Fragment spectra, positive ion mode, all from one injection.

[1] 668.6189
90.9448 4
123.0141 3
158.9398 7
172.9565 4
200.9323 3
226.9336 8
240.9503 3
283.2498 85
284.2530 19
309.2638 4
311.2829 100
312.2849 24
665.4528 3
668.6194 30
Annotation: Ranked ion formulas (unconfirmed): C41H82NO5+ (34% of fragment height). Elutes at 539 s.

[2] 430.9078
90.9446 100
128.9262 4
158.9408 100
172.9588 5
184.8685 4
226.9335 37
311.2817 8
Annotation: Likely inorganic or metal-containing ion. (p = 0.80). Elutes at 559 s.

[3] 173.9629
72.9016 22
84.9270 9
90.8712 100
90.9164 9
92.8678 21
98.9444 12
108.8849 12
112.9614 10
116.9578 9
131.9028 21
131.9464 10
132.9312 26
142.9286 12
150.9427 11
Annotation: Likely inorganic or metal-containing ion. (p = 0.80). Elutes at 570 s.

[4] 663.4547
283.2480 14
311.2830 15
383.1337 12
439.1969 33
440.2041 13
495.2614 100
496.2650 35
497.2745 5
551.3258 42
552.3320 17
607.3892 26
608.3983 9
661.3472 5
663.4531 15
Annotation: The ion is C42H64O4P+. This scan alone may not settle the call. Elutes at 509 s.

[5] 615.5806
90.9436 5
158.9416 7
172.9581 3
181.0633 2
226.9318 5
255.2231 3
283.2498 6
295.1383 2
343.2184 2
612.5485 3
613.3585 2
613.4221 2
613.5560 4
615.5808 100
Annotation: Likely inorganic or metal-containing ion. (p = 0.80). Elutes at 530 s.

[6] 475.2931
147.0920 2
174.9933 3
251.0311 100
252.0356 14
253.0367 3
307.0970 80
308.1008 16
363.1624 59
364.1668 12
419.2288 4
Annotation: Ion formula probably C26H35N8O+. Another ion of the same compound would help confirm this. Some main peaks are unassigned, so the spectrum may be mixed. Elutes at 340 s.

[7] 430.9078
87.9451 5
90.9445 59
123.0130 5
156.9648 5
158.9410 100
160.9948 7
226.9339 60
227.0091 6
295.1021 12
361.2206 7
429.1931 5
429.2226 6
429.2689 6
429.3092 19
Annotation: Likely inorganic or metal-containing ion. (p = 0.80). Elutes at 536 s.

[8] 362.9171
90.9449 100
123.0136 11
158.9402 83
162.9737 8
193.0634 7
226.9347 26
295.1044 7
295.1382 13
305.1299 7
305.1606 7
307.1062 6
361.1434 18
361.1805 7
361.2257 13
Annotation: Likely inorganic or metal-containing ion. (p = 0.80). Elutes at 533 s.

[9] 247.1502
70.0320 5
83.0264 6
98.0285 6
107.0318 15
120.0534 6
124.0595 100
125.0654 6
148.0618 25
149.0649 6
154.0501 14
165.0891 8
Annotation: No confident match or formula. Elutes at 364 s.

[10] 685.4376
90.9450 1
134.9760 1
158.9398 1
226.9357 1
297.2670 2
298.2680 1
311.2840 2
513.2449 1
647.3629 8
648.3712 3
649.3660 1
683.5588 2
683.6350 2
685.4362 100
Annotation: Ion formula probably C42H63NaO4P+. Another ion of the same compound would help confirm this. Elutes at 465 s.

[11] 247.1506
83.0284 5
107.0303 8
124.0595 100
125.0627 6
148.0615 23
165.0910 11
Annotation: Not annotated. Elutes at 552 s.

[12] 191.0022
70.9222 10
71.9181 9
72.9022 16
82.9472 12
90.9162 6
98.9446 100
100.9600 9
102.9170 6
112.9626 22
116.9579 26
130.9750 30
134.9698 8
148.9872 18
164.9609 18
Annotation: Likely inorganic or metal-containing ion. (p = 0.80). Elutes at 574 s.

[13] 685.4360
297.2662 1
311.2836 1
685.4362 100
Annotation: [M+Na]+ of C42H63O4P, probably Tris(2,4-di-tert-butylphenyl)phosphate, CC(C)(C)c1ccc(OP(=O)(Oc2ccc(C(C)(C)C)cc2C(C)(C)C)Oc2ccc(C(C)(C)C)cc2C(C)(C)C)c(C(C)(C)C)c1. Likely class: Organic phosphoric acids and derivatives. Another ion of the same compound would help confirm this. (p = 0.78). Elutes at 532 s.

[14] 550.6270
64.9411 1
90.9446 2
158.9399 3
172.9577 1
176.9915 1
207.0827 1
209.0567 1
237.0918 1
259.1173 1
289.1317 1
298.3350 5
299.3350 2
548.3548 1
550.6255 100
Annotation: Likely inorganic or metal-containing ion. This scan alone may not settle the call. (p = 0.78). Elutes at 490 s.

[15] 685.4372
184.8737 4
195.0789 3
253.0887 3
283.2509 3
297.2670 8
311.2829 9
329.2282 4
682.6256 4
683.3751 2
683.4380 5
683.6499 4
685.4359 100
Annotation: Ion formula probably C42H63NaO4P+. This scan alone may not settle the call. Elutes at 399 s.

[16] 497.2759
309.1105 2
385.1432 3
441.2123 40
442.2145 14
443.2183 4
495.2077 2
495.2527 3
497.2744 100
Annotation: Ion formula probably C26H34N8NaO+. This scan alone may not settle the call. (p = 0.78). Elutes at 342 s.
Assigned peaks: 497.2744 = C26H34N8NaO+ precursor; 441.2123 = C22H26N8NaO+ loss of C4H8; 309.1105 = C18H14N4Na+ loss of C8H20N4O

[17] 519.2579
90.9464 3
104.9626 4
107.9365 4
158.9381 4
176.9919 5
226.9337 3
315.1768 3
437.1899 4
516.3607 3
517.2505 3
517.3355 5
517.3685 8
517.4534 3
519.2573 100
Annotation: Ion formula probably C27H34F3N4O3+. This scan alone may not settle the call. Elutes at 541 s.

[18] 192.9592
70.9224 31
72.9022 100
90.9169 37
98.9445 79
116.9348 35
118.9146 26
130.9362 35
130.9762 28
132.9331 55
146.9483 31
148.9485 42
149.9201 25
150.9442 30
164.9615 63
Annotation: Likely inorganic or metal-containing ion. (p = 0.80). Elutes at 569 s.

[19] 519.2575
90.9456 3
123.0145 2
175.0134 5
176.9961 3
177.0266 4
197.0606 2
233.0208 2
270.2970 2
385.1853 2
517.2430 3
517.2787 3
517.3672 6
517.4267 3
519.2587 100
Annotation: Ion formula probably C27H34F3N4O3+. This scan alone may not settle the call. Elutes at 492 s.

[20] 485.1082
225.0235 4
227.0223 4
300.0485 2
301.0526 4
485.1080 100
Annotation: Likely siloxane background ion. This scan alone may not settle the call. (p = 0.93). Elutes at 347 s.

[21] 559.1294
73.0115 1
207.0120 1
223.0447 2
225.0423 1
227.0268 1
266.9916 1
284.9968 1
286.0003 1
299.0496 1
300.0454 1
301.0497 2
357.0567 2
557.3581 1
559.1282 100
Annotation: Ion formula probably C26H25ClN6NaO3S+. This scan alone may not settle the call. (p = 0.69). Elutes at 371 s.
Structure candidates for C26H25ClN6O3S [M+Na]+, most likely first: N#CCCN(C1CCCC1)S(=O)(=O)c1ccc(Nc2ncc3c(n2)-c2ccc(Cl)cc2NC(=O)C3)cc1, p=8%; [C-]#[N+]CCN(C1CCCC1)S(=O)(=O)c1ccc(Nc2ncc3c(n2)-c2ccc(Cl)cc2NC(=O)C3)cc1, p=3%; something else, p=89%
Assigned peaks: 559.1282 = C26H25ClN6NaO3S+ precursor; 286.0003 = C9H5N5NaO3S+; 207.0120 = C10H7O3S+; 73.0115 = C3H5S+

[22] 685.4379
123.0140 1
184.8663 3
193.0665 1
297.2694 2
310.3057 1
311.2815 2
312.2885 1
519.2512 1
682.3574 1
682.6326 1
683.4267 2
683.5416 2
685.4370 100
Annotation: Ion formula probably C37H67O7P2+. This scan alone may not settle the call. Elutes at 429 s.

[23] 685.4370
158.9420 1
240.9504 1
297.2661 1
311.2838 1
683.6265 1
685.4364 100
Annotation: Ion formula probably C42H63NaO4P+. Another ion of the same compound would help confirm this. Elutes at 537 s.

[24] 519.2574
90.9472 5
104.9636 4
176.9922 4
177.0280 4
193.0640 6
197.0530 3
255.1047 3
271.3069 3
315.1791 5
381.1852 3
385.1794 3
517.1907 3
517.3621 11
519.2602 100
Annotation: Ion formula probably C27H34F3N4O3+. This scan alone may not settle the call. Elutes at 512 s.

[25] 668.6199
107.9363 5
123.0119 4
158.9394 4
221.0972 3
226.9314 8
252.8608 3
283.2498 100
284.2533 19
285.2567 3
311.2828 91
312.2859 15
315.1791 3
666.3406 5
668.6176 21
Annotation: Ion formula probably C41H82NO5+. This spectrum alone may not be enough to confirm it. (p = 0.72). Elutes at 457 s.

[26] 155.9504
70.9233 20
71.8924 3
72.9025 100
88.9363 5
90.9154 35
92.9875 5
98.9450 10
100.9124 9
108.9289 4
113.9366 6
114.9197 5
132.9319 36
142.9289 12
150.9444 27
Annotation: Likely inorganic or metal-containing ion. (p = 0.80). Elutes at 573 s.

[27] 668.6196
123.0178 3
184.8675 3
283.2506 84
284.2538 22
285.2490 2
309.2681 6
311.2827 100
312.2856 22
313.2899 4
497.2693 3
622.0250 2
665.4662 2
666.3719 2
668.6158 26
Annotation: Ranked ion formulas (unconfirmed): C41H82NO5+ (48% of fragment height). The first would be C41H78O5 as [M+NH4]+. Elutes at 401 s.

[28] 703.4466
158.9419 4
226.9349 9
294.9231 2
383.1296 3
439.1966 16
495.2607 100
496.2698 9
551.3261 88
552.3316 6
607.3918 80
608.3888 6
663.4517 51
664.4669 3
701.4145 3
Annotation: Ion formula probably C42H65NaO5P+. (p = 0.87). Elutes at 503 s.
Assigned peaks: 607.3918 = C38H56O4P+ loss of C4H9NaO; 551.3261 = C32H49NaO4P+ loss of C10H16O

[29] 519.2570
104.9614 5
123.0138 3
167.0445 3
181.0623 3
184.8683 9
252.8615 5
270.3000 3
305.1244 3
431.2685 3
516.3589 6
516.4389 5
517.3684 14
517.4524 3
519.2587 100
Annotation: Ion formula probably C27H34F3N4O3+. This scan alone may not settle the call. Elutes at 450 s.

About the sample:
Instrument: impact HD
Run details: run type: pooled QC
Dataset: Human Skin Microbiome Isolates
Accession: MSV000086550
